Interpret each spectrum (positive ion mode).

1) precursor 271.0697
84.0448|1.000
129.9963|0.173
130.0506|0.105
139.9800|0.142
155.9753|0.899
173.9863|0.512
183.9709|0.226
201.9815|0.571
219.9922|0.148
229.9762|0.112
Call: The ion is C9H16KN2O5+. This ion alone may not settle the call. Much of the strong signal is not assigned to this ion. It comes off at 57 s.

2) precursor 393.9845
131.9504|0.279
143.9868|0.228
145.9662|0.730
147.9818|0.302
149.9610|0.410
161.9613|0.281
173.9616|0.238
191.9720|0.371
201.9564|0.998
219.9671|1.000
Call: Likely inorganic or metal-containing ion. (p = 0.80). It comes off at 55 s.

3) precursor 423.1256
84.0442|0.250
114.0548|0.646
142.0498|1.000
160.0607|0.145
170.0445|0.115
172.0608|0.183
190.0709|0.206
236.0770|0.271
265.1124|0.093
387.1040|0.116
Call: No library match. Ranked ion formulas (unconfirmed): C15H23N2O12+ 0.66. Top candidate: [M+H]+ of C15H22N2O12. If C15H23N2O12+: fragments: 387.1040 C15H19N2O10+, 236.0770 C8H14NO7+, 190.0709 C7H12NO5+, 172.0608 C7H10NO4+, 170.0445 C7H8NO4+, 160.0607 C6H10NO4+, 142.0498 C6H8NO3+, 114.0548 C5H8NO2+, 84.0442 C4H6NO+. Neutral losses: 2 H2O to 387.1040. It comes off at 62 s.

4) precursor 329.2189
69.0445|0.453 <C3H5N2+>
72.0805|0.526 <C4H10N+>
85.0281|0.235 <C4H5O2+>
85.0758|1.000 <C4H9N2+>
87.0438|0.132 <C4H7O2+>
156.1496|0.424 <C8H18N3+>
174.0763|0.149 <C7H12NO4+>
199.0717|0.269 <C8H11N2O4+>
258.1456|0.118 <C11H20N3O4+ (loss of C4H9N)>
329.2196|0.185 <C15H29N4O4+ precursor>
Call: Ion formula probably C15H29N4O4+. (p = 0.64). It comes off at 64 s.

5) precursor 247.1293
84.0443|0.070 <C4H6NO+>
84.0807|1.000 <C5H10N+>
101.0232|0.092 <C4H5O3+>
129.1022|0.152 <C6H13N2O+>
130.0863|0.152 <C6H12NO2+>
Call: Tentatively 6-amino-2-(3-carboxypropanoylamino)hexanoic acid, NCCCCC(NC(=O)CCC(=O)O)C(=O)O (C10H18N2O5, [M+H]+). Likely class: Carboxylic acids and derivatives. (p = 0.70). It comes off at 53 s.
Chance of each structure for C10H18N2O5 [M+H]+: 6-amino-2-(3-carboxypropanoylamino)hexanoic acid, NCCCCC(NC(=O)CCC(=O)O)C(=O)O: 70%; none of these: 30%

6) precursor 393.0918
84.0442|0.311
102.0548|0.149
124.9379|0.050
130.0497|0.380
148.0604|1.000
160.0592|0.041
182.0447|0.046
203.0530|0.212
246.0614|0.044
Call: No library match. No confident formula. Low-mass fragments fit 148.0604 C5H10NO4+, 130.0497 C5H8NO3+, 102.0548 C4H8NO2+, 84.0442 C4H6NO+. Commonly read as 84.0442 (glutamate or glutamine fragment), though other structures fit. It comes off at 50 s.

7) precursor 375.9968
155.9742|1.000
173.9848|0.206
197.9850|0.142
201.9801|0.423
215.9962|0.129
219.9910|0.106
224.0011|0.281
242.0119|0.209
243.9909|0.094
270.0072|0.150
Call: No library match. Ranked ion formulas (unconfirmed): C12H10NO11S+ 0.09. It comes off at 57 s.

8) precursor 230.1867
56.0493|0.672 <C3H6N+>
58.0649|0.243 <C3H8N+>
70.0648|0.406 <C4H8N+>
72.0805|0.495 <C4H10N+>
84.0442|0.091 <C4H6NO+>
84.0805|1.000 <C5H10N+>
98.0962|0.154 <C6H12N+>
116.0704|0.221 <C5H10NO2+>
144.1018|0.193 <C7H14NO2+ (loss of C4H10N2)>
161.1284|0.121 <C7H17N2O2+ (loss of C4H7N)>
Call: Ion formula probably C11H24N3O2+. (p = 0.79). It comes off at 50 s.

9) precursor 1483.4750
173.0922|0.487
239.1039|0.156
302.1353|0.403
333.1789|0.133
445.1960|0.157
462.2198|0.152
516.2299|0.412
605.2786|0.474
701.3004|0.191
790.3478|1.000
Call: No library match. No confident formula. Low-mass fragments fit 173.0922 C7H13N2O3+. It comes off at 54 s.

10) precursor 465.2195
84.0443|0.227 <C4H6NO+>
104.0705|0.624 <C4H10NO2+>
130.0498|0.149 <C5H8NO3+>
170.0813|0.188 <C8H12NO3+>
216.0869|0.212 <C9H14NO5+>
233.1134|1.000 <C9H17N2O5+>
Call: Likely gamma-Glutamyl-2-aminobutyric acid, CCC(NC(=O)CCC(N)C(=O)O)C(=O)O (C9H16N2O5, [2M+H]+). Likely class: Carboxylic acids and derivatives. This ion alone may not settle the call. (p = 0.75). It comes off at 58 s.

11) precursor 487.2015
126.0531|0.093 <C4H9NNaO2+>
152.0331|0.185
227.0892|0.045
237.0869|0.104 <C11H13N2O4+>
238.0707|0.062 <C11H12NO5+>
255.0976|1.000 <C11H15N2O5+>
273.0961|0.151 <C12H17O7+>
358.1504|0.077 <C16H24NO8+>
384.1267|0.041 <C15H23NNaO9+>
451.7078|0.047
Call: Likely gamma-Glutamyl-2-aminobutyric acid, CCC(NC(=O)CCC(N)C(=O)O)C(=O)O (C9H16N2O5, [2M+Na]+). Likely class: Carboxylic acids and derivatives. This ion alone may not settle the call. (p = 0.77). It comes off at 59 s.

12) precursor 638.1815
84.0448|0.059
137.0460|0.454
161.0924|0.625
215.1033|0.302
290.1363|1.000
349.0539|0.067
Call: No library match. Ranked ion formulas (unconfirmed): C23H28N9O13+ 0.09. Low-mass fragments fit 161.0924 C6H13N2O3+, 84.0448 C4H6NO+. It comes off at 54 s.

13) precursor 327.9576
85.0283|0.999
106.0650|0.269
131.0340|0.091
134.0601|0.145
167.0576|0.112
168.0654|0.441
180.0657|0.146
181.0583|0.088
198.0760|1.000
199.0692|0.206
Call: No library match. No confident formula. Low-mass fragments fit 106.0650 C7H8N+, 85.0283 C4H5O2+. It comes off at 50 s.

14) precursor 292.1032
58.0651|1.000 <C3H8N+>
59.0685|0.207
84.0444|0.107 <C4H6NO+>
Call: Ion formula probably C11H18NO8+. Likely class: Carboxylic acids and derivatives. (p = 0.67). It comes off at 53 s.

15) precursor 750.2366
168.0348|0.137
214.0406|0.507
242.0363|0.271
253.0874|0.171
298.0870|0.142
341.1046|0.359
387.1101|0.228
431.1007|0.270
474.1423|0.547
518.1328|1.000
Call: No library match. Ranked ion formulas (unconfirmed): C34H44N3O12S2+ 0.11. It comes off at 59 s.

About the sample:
Species: Escherichia coli
MS platform: Orbitrap ID-X
Medium: M20
Method: Orbitrap ID-X LC-MS/MS
Extract: methanol pellet extraction
Title: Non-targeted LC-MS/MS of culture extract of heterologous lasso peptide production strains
